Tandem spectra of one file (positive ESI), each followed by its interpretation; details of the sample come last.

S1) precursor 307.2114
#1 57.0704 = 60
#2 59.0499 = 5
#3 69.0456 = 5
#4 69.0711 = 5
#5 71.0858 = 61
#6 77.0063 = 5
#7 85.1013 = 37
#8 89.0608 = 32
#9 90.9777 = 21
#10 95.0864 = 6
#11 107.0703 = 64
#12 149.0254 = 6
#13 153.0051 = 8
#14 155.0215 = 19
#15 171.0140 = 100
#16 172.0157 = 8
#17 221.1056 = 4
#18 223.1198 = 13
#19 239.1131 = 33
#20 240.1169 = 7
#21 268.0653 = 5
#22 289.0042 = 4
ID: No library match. No formula scored well. RT 336 s.

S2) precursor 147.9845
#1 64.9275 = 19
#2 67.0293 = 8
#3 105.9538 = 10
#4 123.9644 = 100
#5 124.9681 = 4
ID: Reads as inorganic or metal-containing ion. Confidence 0.80. RT 364 s.

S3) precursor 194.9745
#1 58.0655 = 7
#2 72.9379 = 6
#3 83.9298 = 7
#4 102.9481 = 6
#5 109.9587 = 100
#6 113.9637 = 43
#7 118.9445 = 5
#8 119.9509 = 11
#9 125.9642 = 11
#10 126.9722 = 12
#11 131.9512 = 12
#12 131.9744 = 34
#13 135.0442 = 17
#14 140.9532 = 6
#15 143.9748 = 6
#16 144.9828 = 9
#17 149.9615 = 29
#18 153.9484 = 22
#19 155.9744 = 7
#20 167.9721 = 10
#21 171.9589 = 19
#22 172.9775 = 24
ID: Reads as inorganic or metal-containing ion. Confidence 0.80. RT 483 s.

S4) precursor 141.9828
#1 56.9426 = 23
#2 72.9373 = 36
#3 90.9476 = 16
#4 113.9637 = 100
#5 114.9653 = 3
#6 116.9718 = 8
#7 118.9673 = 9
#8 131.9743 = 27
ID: Reads as inorganic or metal-containing ion. Confidence 0.80. RT 467 s.

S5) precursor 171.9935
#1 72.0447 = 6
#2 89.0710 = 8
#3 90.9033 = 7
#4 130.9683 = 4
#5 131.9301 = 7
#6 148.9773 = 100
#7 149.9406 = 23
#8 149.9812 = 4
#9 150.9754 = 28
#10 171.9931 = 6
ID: Reads as inorganic or metal-containing ion. Confidence 0.80. RT 317 s.

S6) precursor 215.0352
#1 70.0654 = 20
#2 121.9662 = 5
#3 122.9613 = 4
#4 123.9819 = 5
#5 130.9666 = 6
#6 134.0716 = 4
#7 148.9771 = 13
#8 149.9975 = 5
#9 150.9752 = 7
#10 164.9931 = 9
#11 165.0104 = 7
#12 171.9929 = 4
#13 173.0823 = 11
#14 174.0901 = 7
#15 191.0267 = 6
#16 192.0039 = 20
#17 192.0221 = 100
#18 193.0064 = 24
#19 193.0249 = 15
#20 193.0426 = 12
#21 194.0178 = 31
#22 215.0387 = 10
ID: Probably not a sample metabolite as such: iron adduct ion, FeC6H13N3O2+. Confidence 0.86. RT 463 s.

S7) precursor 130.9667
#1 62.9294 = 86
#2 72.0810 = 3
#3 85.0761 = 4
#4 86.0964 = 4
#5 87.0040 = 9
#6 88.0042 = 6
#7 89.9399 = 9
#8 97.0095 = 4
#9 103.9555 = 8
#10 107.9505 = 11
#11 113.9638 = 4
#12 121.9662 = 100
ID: Probably not a sample metabolite as such: copper adduct ion, CuC3H4N2+. Confidence 0.93. RT 371 s.

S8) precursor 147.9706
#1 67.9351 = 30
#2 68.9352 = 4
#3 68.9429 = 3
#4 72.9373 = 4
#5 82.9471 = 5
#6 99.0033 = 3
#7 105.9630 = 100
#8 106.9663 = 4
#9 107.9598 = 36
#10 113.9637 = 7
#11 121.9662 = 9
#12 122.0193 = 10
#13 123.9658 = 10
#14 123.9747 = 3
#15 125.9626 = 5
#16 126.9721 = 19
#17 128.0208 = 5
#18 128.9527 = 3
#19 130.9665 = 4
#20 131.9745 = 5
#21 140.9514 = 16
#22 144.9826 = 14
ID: Reads as inorganic or metal-containing ion. A better scan would help confirm this. Confidence 0.78. RT 483 s.

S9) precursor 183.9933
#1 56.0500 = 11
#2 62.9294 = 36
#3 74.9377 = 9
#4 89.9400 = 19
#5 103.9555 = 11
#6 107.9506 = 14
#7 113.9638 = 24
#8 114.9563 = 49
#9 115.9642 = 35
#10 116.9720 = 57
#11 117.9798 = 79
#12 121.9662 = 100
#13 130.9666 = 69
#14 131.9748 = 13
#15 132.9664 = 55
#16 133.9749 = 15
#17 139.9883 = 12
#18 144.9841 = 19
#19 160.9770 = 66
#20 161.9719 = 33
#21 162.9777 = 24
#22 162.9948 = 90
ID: Reads as inorganic or metal-containing ion. Confidence 0.80. RT 390 s.

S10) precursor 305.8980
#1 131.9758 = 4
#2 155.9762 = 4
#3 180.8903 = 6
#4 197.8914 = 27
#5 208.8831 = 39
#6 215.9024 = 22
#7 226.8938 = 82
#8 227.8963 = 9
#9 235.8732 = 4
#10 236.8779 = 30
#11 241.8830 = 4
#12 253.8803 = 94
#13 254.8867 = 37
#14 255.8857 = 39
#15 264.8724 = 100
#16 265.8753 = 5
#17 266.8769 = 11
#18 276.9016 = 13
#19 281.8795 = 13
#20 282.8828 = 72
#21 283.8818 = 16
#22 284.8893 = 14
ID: Reads as inorganic or metal-containing ion. Confidence 0.80. RT 512 s.

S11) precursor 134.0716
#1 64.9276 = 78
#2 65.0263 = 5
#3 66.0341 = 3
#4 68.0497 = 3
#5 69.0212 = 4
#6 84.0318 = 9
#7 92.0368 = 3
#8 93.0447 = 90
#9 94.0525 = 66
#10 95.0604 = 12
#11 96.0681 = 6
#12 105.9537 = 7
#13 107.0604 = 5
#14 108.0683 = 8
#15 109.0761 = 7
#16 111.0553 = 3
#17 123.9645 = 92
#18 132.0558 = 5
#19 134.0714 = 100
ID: The ion is C7H8N3+. RT 391 s.

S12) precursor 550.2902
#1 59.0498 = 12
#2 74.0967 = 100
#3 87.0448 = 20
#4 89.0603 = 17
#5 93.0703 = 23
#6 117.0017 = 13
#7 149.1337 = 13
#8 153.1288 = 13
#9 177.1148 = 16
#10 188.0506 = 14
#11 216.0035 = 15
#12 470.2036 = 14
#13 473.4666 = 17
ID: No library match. No formula scored well. RT 374 s.

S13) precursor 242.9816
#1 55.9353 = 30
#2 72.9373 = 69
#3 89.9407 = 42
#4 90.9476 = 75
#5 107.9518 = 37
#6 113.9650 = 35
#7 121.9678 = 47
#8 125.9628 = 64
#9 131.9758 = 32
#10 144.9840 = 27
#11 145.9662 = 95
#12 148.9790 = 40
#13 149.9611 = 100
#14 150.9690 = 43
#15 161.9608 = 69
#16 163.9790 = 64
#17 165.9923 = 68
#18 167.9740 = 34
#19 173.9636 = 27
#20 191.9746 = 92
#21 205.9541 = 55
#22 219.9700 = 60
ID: Reads as inorganic or metal-containing ion. Confidence 0.80. RT 485 s.

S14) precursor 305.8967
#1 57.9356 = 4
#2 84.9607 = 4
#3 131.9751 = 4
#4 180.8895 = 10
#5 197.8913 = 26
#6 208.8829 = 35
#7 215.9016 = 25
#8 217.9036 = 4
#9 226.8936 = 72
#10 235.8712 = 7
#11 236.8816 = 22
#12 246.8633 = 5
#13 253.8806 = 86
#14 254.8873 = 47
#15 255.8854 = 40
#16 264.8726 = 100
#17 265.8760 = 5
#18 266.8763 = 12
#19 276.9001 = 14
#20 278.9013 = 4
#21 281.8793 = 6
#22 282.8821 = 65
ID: Reads as inorganic or metal-containing ion. Confidence 0.80. RT 535 s.

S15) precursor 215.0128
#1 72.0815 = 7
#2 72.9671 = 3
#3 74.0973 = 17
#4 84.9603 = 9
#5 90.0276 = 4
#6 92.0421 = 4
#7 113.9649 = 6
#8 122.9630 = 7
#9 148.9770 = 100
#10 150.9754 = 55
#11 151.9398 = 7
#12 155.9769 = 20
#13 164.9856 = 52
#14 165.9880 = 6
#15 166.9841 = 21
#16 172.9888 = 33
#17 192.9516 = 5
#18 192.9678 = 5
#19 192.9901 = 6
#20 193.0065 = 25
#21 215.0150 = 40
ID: Reads as inorganic or metal-containing ion. Confidence 0.80. RT 534 s.

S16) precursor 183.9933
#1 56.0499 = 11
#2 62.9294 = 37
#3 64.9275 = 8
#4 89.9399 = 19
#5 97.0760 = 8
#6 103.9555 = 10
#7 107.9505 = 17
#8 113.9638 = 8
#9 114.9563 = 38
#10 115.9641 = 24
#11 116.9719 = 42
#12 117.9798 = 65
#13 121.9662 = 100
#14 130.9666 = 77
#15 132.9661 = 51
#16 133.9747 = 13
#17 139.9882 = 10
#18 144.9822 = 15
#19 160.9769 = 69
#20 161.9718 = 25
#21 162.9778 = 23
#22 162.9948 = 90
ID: Reads as inorganic or metal-containing ion. Confidence 0.80. RT 444 s.

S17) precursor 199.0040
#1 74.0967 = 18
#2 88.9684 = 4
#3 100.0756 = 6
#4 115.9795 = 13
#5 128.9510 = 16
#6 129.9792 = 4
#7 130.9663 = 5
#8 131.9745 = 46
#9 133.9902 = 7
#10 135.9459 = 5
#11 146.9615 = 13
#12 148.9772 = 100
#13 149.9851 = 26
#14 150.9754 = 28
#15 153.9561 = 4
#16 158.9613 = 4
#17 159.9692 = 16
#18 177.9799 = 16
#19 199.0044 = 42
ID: Reads as inorganic or metal-containing ion. Confidence 0.80. RT 316 s.

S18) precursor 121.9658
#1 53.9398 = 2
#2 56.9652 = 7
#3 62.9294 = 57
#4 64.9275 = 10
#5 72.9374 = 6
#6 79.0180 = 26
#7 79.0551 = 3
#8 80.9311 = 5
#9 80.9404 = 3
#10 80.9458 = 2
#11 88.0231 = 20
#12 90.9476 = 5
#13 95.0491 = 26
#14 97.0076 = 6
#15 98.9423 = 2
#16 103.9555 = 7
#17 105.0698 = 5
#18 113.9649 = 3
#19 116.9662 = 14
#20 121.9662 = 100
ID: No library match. No formula scored well. Mass differences fit H2O to 103.9555. RT 500 s.

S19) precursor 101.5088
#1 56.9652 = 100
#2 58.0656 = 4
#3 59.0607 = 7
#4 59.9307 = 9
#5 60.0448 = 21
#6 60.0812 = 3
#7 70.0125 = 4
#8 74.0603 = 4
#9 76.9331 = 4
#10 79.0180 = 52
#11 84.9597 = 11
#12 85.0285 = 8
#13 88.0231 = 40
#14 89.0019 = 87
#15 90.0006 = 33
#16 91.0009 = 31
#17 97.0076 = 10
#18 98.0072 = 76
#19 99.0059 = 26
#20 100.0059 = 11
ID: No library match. No formula scored well. RT 496 s.

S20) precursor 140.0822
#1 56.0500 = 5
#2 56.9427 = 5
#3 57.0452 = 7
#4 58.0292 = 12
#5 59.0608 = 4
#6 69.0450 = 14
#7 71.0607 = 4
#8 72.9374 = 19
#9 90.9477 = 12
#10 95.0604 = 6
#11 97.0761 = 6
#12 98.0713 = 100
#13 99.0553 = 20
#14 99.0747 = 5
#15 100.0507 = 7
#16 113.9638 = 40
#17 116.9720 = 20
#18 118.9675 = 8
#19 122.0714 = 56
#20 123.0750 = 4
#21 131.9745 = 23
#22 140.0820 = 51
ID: C6H10N3O+; most likely C6H9N3O as [M+H]+. No structure assigned. Confidence 0.82. RT 342 s.
Fragment ions: 56.0500 C3H6N+; 57.0452 C2H5N2+; 58.0292 C2H4NO+; 69.0450 C3H5N2+; 71.0607 C3H7N2+; 95.0604 C5H7N2+; 97.0761 C5H9N2+; 98.0713 C4H8N3+; 99.0553 C4H7N2O+; 100.0507 C3H6N3O+; 122.0714 C6H8N3+; 140.0820 precursor

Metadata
Acquired on: Q-Exactive
Run details: run type: blank
Project: Mouse Fecal Metabolites
Tags: Mouse, Fecal, Feces
